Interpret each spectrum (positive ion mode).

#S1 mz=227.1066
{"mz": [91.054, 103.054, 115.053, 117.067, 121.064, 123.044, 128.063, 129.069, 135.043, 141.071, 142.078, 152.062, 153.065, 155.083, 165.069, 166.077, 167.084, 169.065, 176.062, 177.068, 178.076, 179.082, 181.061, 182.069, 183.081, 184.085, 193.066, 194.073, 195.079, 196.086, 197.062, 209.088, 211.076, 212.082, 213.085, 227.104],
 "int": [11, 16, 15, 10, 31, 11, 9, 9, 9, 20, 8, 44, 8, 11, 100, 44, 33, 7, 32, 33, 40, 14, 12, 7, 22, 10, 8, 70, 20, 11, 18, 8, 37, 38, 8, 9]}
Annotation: Tentatively Pinosylvin methyl ether, COc1cc(O)cc(C=Cc2ccccc2)c1 (C15H14O2, [M+H]+). Likely class: Stilbenes. (p = 0.62). Elutes at 3.1 min.
Possible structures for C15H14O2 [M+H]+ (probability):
Pinosylvin methyl ether, COc1cc(O)cc(C=Cc2ccccc2)c1: 62%
5-methoxy-2-[(E)-2-phenylethenyl]phenol, COc1ccc(C=Cc2ccccc2)c(O)c1: 6%
not listed: 32%
Peak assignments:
m/z 91.054 C7H7+ (loss of C8H8O2)
m/z 103.054 C8H7+ (loss of C7H8O2)
m/z 115.053 C9H7+ (loss of C6H8O2)
m/z 121.064 C8H9O+ (loss of C7H6O)
m/z 123.044 C7H7O2+ (loss of C8H8)
m/z 129.069 C10H9+ (loss of C5H6O2)
m/z 135.043 C8H7O2+ (loss of C7H8)
m/z 152.062 C12H8+•
m/z 165.069 C13H9+ (loss of C2H6O2)
m/z 166.077 C13H10+•
m/z 167.084 C13H11+ (loss of C2H4O2)
m/z 176.062 C14H8+•
m/z 177.068 C14H9+ (loss of CH6O2)
m/z 178.076 C14H10+•
m/z 212.082 C14H12O2+•
m/z 227.104 precursor

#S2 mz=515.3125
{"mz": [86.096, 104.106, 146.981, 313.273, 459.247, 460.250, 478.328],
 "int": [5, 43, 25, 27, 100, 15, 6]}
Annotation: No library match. No formula scored well. Neutral losses: C4H8 to 459.247. Small ions: 104.106 C5H14NO+. Often a marker: 104.106 (choline); isomers are possible. Elutes at 3.6 min.

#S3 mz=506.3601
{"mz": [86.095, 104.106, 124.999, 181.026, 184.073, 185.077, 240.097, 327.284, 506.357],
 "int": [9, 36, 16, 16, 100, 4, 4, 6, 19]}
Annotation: The ion is C26H53NO6P+. A better scan would help confirm this. (p = 0.98). Elutes at 4.0 min.
Peak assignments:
m/z 104.106 C5H14NO+
m/z 124.999 C2H6O4P+
m/z 184.073 C5H15NO4P+
m/z 506.357 precursor

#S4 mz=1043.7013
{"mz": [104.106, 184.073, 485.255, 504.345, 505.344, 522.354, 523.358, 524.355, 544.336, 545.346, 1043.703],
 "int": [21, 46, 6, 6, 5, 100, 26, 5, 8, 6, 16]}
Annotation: The ion is C52H105N2O14P2+. Much of the strong signal is not assigned to this ion. Elutes at 3.8 min.

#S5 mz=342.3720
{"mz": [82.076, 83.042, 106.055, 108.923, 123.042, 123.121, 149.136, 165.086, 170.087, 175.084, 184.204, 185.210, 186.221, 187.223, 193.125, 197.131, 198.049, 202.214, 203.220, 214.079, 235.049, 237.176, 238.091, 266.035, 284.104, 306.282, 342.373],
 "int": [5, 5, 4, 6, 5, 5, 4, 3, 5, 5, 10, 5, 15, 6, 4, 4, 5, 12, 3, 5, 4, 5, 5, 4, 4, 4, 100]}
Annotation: Tentative composition C22H48NO+. Elutes at 3.2 min.

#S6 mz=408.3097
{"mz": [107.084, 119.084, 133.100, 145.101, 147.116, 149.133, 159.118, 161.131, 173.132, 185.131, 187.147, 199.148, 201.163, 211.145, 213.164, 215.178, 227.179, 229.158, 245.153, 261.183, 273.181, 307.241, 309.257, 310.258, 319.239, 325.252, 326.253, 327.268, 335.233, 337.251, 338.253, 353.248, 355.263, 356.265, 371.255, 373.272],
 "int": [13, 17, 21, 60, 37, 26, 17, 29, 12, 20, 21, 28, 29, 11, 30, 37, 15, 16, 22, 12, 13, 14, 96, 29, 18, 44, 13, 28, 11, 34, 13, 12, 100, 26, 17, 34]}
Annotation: Tentatively 12-Ketolithocholic acid, CC(CCC(=O)O)C1CCC2C3CCC4CC(O)CCC4(C)C3CC(=O)C12C (C24H38O4, [M+NH4]+). Likely class: Steroids and steroid derivatives. (p = 0.55). Elutes at 3.0 min.
Possible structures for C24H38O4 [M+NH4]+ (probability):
12-Ketolithocholic acid, CC(CCC(=O)O)C1CCC2C3CCC4CC(O)CCC4(C)C3CC(=O)C12C: 55%
7beta-Hydroxy-12-oxo-5beta-cholan-24-oic Acid, CC(CCC(=O)O)C1CCC2C3C(O)CC4CCCCC4(C)C3CC(=O)C12C: 7%
3a,7k-chenodeoxy-cholic-acid, CC(CCC(=O)O)C1CCC2C3C(=O)CC4CC(O)CCC4(C)C3CCC12C: 6%
not listed: 32%
Peak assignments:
m/z 107.084 C8H11+
m/z 119.084 C9H11+
m/z 133.100 C10H13+
m/z 145.101 C11H13+
m/z 147.116 C11H15+
m/z 149.133 C11H17+
m/z 161.131 C12H17+
m/z 173.132 C13H17+
m/z 185.131 C14H17+
m/z 187.147 C14H19+
m/z 199.148 C15H19+
m/z 201.163 C15H21+
m/z 215.178 C16H23+ (loss of C8H19NO4)
m/z 261.183 C17H25O2+ (loss of C7H17NO2)
m/z 307.241 C23H31+ (loss of CH11NO4)
m/z 309.257 C23H33+ (loss of CH9NO4)
m/z 319.239 C24H31+ (loss of H11NO4)
m/z 325.252 C23H33O+ (loss of CH9NO3)
m/z 327.268 C23H35O+ (loss of CH7NO3)
m/z 337.251 C24H33O+ (loss of H9NO3)
m/z 355.263 C24H35O2+ (loss of 2 H2O + NH3)
m/z 373.272 C24H37O3+ (loss of H2O + NH3)

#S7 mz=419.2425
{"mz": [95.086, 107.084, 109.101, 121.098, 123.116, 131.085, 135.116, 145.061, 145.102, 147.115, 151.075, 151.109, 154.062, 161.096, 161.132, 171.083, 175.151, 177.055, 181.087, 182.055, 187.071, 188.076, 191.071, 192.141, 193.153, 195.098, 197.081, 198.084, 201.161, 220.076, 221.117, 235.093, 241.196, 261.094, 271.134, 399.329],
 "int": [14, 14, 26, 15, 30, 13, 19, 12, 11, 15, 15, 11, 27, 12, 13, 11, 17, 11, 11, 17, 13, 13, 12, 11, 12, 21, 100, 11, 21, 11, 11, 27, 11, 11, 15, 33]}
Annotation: Tentative composition C24H35O6+. Elutes at 4.1 min.

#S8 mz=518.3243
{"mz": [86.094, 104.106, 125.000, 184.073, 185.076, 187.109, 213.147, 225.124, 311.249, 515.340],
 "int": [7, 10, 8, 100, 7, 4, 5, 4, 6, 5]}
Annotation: Likely formula C26H48NO7P ([M+H]+, ion C26H49NO7P+). Likely class: Glycerophospholipids. (p = 0.74). Elutes at 3.2 min.
Peak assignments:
m/z 104.106 C5H14NO+
m/z 184.073 C5H15NO4P+
m/z 213.147 C12H21O3+
m/z 225.124 C9H22O4P+

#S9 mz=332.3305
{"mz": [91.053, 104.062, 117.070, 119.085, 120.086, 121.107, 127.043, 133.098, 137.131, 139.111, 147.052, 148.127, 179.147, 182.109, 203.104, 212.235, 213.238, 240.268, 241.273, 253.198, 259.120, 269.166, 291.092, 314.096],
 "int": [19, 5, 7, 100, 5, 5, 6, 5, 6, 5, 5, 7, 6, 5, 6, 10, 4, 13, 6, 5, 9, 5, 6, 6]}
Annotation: [M]+ of C23H42N; probably Benzyl-dimethyl-tetradecylammonium, CCCCCCCCCCCCCC[N+](C)(C)Cc1ccccc1 or a near isomer. Likely class: Benzene and substituted derivatives. A better scan would help confirm this. (p = 0.90). Elutes at 4.1 min.
Possible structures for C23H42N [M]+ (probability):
Benzyl-dimethyl-tetradecylammonium, CCCCCCCCCCCCCC[N+](C)(C)Cc1ccccc1: 90%
not listed: 10%
Peak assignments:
m/z 91.053 C7H7+
m/z 117.070 C9H9+
m/z 119.085 C9H11+
m/z 137.131 C10H17+ (loss of C13H25N)
m/z 240.268 C16H34N+ (loss of C7H8)

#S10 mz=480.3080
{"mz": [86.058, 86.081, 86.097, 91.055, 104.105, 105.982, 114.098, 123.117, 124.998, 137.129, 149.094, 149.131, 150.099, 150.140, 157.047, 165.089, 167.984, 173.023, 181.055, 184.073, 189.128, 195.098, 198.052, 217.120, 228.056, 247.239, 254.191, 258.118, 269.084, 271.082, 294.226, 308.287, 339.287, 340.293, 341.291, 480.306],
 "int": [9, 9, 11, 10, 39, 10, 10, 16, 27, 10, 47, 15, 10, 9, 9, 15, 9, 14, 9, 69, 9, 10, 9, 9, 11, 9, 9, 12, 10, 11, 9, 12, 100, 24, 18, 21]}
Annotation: The ion is C23H47NO7P+. A better scan would help confirm this. Elutes at 3.7 min.

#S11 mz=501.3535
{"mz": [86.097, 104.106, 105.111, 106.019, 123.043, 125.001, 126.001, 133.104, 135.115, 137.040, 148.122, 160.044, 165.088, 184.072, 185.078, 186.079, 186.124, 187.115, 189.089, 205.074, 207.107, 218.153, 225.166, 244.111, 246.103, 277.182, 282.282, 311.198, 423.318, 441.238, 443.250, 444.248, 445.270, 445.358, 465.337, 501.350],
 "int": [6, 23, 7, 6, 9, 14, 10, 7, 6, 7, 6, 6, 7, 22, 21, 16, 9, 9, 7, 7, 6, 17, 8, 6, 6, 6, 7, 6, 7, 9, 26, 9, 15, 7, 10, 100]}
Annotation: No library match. No formula scored well. Small ions: 104.106 C5H14NO+, 86.097 C5H12N+. Often a marker: 104.106 (choline); isomers are possible. Elutes at 3.8 min.

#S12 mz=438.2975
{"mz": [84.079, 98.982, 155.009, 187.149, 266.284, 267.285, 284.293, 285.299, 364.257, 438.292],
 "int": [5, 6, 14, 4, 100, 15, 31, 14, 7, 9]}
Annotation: The ion is C21H45NO6P+. A better scan would help confirm this. (p = 0.95). Elutes at 3.7 min.
Peak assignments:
m/z 155.009 C3H8O5P+
m/z 266.284 C18H36N+ (loss of C3H9O6P)
m/z 284.293 C18H38NO+ (loss of C3H7O5P)
m/z 438.292 precursor

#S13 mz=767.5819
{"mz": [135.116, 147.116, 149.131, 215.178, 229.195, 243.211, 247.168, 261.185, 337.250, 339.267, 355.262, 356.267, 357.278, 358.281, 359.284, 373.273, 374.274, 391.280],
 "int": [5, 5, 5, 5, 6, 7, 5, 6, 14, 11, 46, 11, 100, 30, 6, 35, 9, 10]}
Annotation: Tentatively CC(CCC(=O)OC1CCC2(C)C(C1)CC(O)C1C2CCC2(C)C(C(C)CCC(=O)O)CCC12)C1CCC2C3C(O)CC4CC(O)CCC4(C)C3CCC12C or a related isomer (C48H78O7, [M+H]+). (p = 0.52). Elutes at 2.9 min.
Possible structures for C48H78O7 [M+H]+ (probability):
CC(CCC(=O)OC1CCC2(C)C(CCC3C2CC(O)C2(C)C(C(C)CCC(=O)O)CCC32)C1)C1CCC2C3CCC4CC(O)CCC4(C)C3CC(O)C12C: 10%
CC(CCC(=O)OC1CCC2(C)C(C1)CC(O)C1C2CCC2(C)C(C(C)CCC(=O)O)CCC12)C1CCC2C3C(O)CC4CC(O)CCC4(C)C3CCC12C: 10%
CC(CCC(=O)O)C1CCC2C3C(O)CC4CC(OC(=O)CCC(C)C5CCC6C7CCC8CC(O)CCC8(C)C7CC(O)C56C)CCC4(C)C3CCC12C: 4%
CC(CCC(=O)OC1CCC2(C)C(CCC3C2CC(O)C2(C)C(C(C)CCC(=O)O)CCC32)C1)C1CCC2C3C(O)CC4CC(O)CCC4(C)C3CCC12C: 3%
not listed: 73%
Peak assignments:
m/z 135.116 C10H15+
m/z 147.116 C11H15+
m/z 149.131 C11H17+
m/z 215.178 C16H23+
m/z 229.195 C17H25+
m/z 247.168 C16H23O2+
m/z 261.185 C17H25O2+
m/z 337.250 C24H33O+
m/z 339.267 C24H35O+
m/z 355.262 C24H35O2+
m/z 357.278 C24H37O2+
m/z 373.273 C24H37O3+

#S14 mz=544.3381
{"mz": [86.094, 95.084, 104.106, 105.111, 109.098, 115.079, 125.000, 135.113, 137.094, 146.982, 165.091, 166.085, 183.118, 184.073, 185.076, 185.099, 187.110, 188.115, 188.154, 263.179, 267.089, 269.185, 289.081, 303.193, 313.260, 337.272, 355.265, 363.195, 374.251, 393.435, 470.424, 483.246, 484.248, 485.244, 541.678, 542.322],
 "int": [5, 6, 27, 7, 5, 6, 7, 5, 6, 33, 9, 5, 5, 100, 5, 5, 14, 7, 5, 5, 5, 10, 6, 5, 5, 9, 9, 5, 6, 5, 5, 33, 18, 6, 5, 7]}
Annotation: Likely formula C28H50NO7P ([M+H]+, ion C28H51NO7P+). Likely class: Glycerophospholipids. (p = 0.77). Elutes at 3.5 min.
Peak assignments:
m/z 95.084 C7H11+
m/z 104.106 C5H14NO+
m/z 165.091 C10H13O2+
m/z 166.085 C9H12NO2+
m/z 184.073 C5H15NO4P+
m/z 187.110 C13H15O+
m/z 263.179 C20H23+
m/z 289.081 C12H18O6P+
m/z 303.193 C19H27O3+
m/z 337.272 C21H37O3+

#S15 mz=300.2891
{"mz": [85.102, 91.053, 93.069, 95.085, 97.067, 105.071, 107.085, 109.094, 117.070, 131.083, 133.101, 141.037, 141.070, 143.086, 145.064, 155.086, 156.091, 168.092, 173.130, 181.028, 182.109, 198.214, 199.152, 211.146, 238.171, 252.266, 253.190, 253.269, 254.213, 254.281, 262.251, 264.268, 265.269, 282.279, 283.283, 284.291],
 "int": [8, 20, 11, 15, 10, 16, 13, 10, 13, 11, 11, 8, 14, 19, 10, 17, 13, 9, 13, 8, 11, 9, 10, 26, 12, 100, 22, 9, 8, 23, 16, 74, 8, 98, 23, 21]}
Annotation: The ion is C18H38NO2+. Elutes at 3.3 min.

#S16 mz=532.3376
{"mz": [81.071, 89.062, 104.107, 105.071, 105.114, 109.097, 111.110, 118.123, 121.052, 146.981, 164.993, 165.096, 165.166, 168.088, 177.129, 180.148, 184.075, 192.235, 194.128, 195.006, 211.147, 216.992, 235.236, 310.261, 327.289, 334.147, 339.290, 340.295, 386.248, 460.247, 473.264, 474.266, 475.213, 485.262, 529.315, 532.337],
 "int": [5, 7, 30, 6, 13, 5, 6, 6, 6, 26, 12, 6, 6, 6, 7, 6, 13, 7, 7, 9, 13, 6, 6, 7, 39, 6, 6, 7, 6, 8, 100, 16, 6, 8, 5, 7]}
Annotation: Tentative composition C27H51NO7P+. Likely class: Glycerophospholipids. (p = 0.54). Elutes at 3.9 min.
Peak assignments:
m/z 104.107 C5H14NO+
m/z 184.075 C12H10NO+
m/z 211.147 C16H19+
m/z 327.289 C20H39O3+
m/z 473.264 C24H42O7P+ (loss of C3H9N)
m/z 532.337 precursor

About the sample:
Organism or sample type: Mus musculus
Instrument: impact
Sample: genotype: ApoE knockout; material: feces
Project: ApoE-Knockout Mice Hypoxia Antibiotics
Repository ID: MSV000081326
